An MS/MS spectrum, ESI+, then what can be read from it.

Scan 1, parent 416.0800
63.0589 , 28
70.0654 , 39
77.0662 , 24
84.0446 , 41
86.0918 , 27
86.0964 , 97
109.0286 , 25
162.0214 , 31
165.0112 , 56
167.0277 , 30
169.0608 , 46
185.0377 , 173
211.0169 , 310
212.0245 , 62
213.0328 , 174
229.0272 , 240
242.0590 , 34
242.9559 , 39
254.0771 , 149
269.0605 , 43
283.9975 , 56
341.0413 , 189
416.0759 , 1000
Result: By mass alone: 169.0608 C7H9N2O3+, 109.0286 C6H5O2+, 86.0964 C5H12N+, 84.0446 C4H6NO+, 70.0654 C4H8N+. Commonly read as 86.0964 (leucine or isoleucine immonium), though other structures fit. tR 23 s.

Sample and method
Sample origin: Mus musculus
Acquired on: Q Exactive
Preparation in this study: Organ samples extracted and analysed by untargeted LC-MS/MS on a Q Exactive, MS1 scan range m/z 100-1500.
Sample metadata: sex: female; material: lung
Title: ABX 3D Mouse Plates 22-28
MassIVE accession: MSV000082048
